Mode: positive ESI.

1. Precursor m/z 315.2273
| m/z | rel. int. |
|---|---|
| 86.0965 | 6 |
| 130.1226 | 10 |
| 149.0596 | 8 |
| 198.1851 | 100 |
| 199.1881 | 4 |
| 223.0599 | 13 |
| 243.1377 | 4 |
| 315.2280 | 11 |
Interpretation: Tentative composition C16H31N2O4+. Class: Carboxylic acids and derivatives. RT 2.3 min.
Fragment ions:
  86.0965 = C5H12N+
  130.1226 = C7H16NO+ (loss of C9H15NO3)
  149.0596 = C9H9O2+ (loss of C7H22N2O2)
  198.1851 = C12H24NO+ (loss of C4H7NO3)
  315.2280 = precursor

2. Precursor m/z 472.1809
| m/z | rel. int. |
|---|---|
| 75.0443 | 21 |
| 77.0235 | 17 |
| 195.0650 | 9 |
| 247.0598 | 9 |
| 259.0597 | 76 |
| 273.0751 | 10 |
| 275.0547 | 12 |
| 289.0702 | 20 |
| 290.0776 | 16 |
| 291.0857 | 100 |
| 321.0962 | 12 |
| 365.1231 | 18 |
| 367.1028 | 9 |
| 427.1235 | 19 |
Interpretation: Ion C21H30NO11+, likely [M+NH4]+ of C21H26O11; structure open. RT 2.3 min.
Fragment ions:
  75.0443 = C3H7O2+
  77.0235 = C2H5O3+
  195.0650 = C10H11O4+
  247.0598 = C13H11O5+
  259.0597 = C14H11O5+
  290.0776 = C15H14O6+•
  291.0857 = C15H15O6+ (loss of C6H15NO5)
  321.0962 = C16H17O7+ (loss of C5H13NO4)
  365.1231 = C18H21O8+ (loss of C3H9NO3)
  367.1028 = C17H19O9+ (loss of C4H11NO2)
  427.1235 = C19H23O11+ (loss of C2H7N)

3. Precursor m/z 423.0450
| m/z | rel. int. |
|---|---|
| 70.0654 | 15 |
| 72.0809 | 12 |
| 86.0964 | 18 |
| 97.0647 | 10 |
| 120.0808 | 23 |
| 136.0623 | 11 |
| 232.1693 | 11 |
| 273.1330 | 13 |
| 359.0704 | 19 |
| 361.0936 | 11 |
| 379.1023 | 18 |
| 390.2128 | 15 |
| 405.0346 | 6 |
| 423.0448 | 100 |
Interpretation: Precursor loses H2O to 405.0346. Small ions: 120.0808 C8H10N+, 86.0964 C5H12N+, 72.0809 C4H10N+, 70.0654 C4H8N+. Commonly read as 120.0808 (phenylalanine immonium), 86.0964 (leucine or isoleucine immonium), 70.0654 (proline immonium), though other structures fit. RT 2.3 min.

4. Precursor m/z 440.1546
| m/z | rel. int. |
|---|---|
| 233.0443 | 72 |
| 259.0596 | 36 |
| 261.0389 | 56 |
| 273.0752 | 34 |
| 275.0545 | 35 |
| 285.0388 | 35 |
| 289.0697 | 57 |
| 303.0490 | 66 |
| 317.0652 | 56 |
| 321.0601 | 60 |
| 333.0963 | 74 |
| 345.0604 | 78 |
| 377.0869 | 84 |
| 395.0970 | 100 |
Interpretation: Precursor loses C2H7N to 395.0970. RT 2.4 min.

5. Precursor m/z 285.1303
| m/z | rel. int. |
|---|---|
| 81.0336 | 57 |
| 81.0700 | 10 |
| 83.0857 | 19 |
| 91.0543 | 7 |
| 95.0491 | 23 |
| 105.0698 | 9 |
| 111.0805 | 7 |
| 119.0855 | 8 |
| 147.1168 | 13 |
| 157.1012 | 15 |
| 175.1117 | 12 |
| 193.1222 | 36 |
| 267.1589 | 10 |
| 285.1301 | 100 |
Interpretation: Tentative composition C12H22NaO6+. This ion alone may not settle the call. RT 2.4 min.
Fragment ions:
  81.0336 = C5H5O+
  81.0700 = C6H9+
  83.0857 = C6H11+
  91.0543 = C7H7+ (loss of C5H15NaO6)
  95.0491 = C6H7O+ (loss of C6H15NaO5)
  105.0698 = C8H9+ (loss of C4H13NaO6)
  111.0805 = C7H11O+ (loss of C5H11NaO5)
  119.0855 = C9H11+ (loss of C3H11NaO6)
  147.1168 = C11H15+ (loss of CH7NaO6)
  193.1222 = C12H17O2+ (loss of H5NaO4)
  285.1301 = precursor

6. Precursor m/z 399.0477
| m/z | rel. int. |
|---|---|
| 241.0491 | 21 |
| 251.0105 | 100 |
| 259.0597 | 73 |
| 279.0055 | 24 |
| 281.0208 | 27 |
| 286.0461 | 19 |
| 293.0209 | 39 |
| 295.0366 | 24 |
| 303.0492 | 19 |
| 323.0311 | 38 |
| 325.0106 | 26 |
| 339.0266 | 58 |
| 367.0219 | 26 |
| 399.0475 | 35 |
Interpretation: Tentative composition C17H16ClO9+. RT 2.3 min.
Fragment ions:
  241.0491 = C14H9O4+ (loss of C3H7ClO5)
  251.0105 = C12H8ClO4+ (loss of C5H8O5)
  259.0597 = C14H11O5+ (loss of C3H5ClO4)
  279.0055 = C13H8ClO5+ (loss of C4H8O4)
  281.0208 = C13H10ClO5+ (loss of C4H6O4)
  286.0461 = C15H10O6+•
  293.0209 = C14H10ClO5+ (loss of C3H6O4)
  295.0366 = C14H12ClO5+ (loss of C3H4O4)
  303.0492 = C15H11O7+ (loss of C2H5ClO2)
  323.0311 = C15H12ClO6+ (loss of C2H4O3)
  325.0106 = C14H10ClO7+ (loss of C3H6O2)
  339.0266 = C15H12ClO7+ (loss of C2H4O2)
  367.0219 = C16H12ClO8+ (loss of CH4O)
  399.0475 = precursor

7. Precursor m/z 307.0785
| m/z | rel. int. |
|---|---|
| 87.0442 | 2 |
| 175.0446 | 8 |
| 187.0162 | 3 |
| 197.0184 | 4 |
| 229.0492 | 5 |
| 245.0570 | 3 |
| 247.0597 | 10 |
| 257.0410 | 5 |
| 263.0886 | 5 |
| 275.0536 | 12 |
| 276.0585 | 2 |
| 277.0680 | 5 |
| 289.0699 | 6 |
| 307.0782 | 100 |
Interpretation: Precursor loses CH2O to 277.0680, CH4O to 275.0536, CO2 to 263.0886. Small ions: 87.0442 C4H7O2+. RT 2.3 min.

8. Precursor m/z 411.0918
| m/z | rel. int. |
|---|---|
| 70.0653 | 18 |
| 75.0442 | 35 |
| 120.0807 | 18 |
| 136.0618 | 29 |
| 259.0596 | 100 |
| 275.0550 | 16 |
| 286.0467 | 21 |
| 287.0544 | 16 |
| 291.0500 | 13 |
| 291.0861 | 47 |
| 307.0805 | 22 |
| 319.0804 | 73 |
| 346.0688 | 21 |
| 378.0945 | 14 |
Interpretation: Small ions: 136.0618 C5H6N5+, 120.0807 C8H10N+, 75.0442 C3H7O2+, 70.0653 C4H8N+. Commonly read as 136.0618 (protonated adenine), 120.0807 (phenylalanine immonium), 70.0653 (proline immonium), though other structures fit. Candidate ion formulas, none certain: C11H19N6O9S+, score 0.19. RT 2.4 min.

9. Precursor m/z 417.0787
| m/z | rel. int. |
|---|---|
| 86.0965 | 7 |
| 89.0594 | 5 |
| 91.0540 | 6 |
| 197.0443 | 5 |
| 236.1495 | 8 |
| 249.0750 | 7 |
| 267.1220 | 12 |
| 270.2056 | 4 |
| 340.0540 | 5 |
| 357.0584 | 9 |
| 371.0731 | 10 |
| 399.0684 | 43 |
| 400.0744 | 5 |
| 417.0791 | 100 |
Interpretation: Precursor loses H2O to 399.0684, CH2O2 to 371.0731, C2H4O2 to 357.0584. Small ions: 91.0540 C7H7+, 89.0594 C4H9O2+, 86.0965 C5H12N+. Commonly read as 86.0965 (leucine or isoleucine immonium), though other structures fit. Candidate ion formulas, none certain: C16H21N2O7S2+, score 0.15. RT 2.4 min.

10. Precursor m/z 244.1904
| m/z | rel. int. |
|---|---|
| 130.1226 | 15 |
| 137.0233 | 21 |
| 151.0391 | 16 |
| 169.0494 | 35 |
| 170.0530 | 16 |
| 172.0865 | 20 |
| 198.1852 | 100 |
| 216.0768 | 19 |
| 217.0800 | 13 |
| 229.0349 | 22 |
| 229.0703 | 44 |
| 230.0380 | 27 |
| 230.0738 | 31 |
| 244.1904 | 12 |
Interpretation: The ion is C13H26NO3+. RT 2.3 min.

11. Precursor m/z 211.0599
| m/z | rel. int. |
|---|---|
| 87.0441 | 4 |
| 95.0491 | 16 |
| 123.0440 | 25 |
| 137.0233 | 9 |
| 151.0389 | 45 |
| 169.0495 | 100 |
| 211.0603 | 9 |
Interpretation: Ion C10H11O5+, likely [M+H]+ of C10H10O5; structure open. RT 2.3 min.
Ranked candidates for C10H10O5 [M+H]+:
  COC1=C(C)C(=O)C(OC(C)=O)=CC1=O (0.05)
  (4-methoxy-3,6-dioxocyclohexa-1,4-dien-1-yl)methyl acetate, COC1=CC(=O)C(COC(C)=O)=CC1=O (0.03)
  COC1=C(OC(C)=O)C(=O)C(C)=CC1=O (0.03)
  none of these (0.89)
Fragment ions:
  87.0441 = C4H7O2+ (loss of C6H4O3)
  95.0491 = C6H7O+ (loss of C4H4O4)
  123.0440 = C7H7O2+ (loss of C3H4O3)
  137.0233 = C7H5O3+ (loss of C3H6O2)
  151.0389 = C8H7O3+ (loss of C2H4O2)
  169.0495 = C8H9O4+ (loss of C2H2O)
  211.0603 = precursor

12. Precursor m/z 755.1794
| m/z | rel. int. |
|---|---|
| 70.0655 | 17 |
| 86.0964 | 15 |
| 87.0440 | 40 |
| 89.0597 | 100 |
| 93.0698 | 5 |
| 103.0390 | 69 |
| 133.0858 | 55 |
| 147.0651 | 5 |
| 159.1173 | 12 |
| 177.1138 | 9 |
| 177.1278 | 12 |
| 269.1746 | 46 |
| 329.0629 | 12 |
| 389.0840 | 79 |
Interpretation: Small ions: 159.1173 C12H15+, 103.0390 C4H7O3+, 89.0597 C4H9O2+, 87.0440 C4H7O2+, 86.0964 C5H12N+, 70.0655 C4H8N+. Commonly read as 89.0597 (polyethylene glycol unit), 86.0964 (leucine or isoleucine immonium), 70.0655 (proline immonium), though other structures fit. RT 2.3 min.

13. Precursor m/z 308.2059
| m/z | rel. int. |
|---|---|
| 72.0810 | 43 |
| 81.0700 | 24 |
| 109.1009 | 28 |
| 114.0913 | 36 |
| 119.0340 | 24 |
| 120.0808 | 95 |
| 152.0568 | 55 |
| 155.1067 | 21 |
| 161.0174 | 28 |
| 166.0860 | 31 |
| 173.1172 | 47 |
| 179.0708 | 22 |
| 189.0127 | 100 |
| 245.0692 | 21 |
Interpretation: Small ions: 120.0808 C8H10N+, 109.1009 C8H13+, 81.0700 C6H9+, 72.0810 C4H10N+. Commonly read as 120.0808 (phenylalanine immonium), though other structures fit. RT 2.4 min.

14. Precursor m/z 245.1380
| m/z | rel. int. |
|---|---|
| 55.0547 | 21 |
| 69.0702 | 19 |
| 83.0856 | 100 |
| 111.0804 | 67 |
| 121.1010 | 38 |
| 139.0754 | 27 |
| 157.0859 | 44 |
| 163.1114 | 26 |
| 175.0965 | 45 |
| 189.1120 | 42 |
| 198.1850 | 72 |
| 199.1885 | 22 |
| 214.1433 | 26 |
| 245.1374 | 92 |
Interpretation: Precursor loses C6H10O5 to 83.0856. Small ions: 157.0859 C8H13O3+, 121.1010 C9H13+, 83.0856 C6H11+, 69.0702 C5H9+, 55.0547 C4H7+. RT 2.4 min.

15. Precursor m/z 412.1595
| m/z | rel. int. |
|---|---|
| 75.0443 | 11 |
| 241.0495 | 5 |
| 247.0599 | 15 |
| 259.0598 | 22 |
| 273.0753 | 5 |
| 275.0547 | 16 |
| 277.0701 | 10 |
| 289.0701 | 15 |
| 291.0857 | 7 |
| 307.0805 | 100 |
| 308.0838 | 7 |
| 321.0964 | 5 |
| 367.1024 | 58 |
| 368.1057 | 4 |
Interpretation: Ion C19H26NO9+, likely [M+NH4]+ of C19H22O9; structure open. RT 2.3 min.
Fragment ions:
  75.0443 = C3H7O2+
  247.0599 = C13H11O5+ (loss of C6H15NO4)
  277.0701 = C14H13O6+ (loss of C5H13NO3)
  291.0857 = C15H15O6+ (loss of C4H11NO3)
  307.0805 = C15H15O7+ (loss of C4H11NO2)
  321.0964 = C16H17O7+ (loss of C3H9NO2)
  367.1024 = C17H19O9+ (loss of C2H7N)

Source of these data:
Source given for the study: environmental samples
MS platform: Q Exactive
Preparation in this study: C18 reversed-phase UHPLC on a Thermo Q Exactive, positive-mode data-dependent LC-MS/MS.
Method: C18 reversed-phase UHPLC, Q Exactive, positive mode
Project: EMP 500 Metabolomics
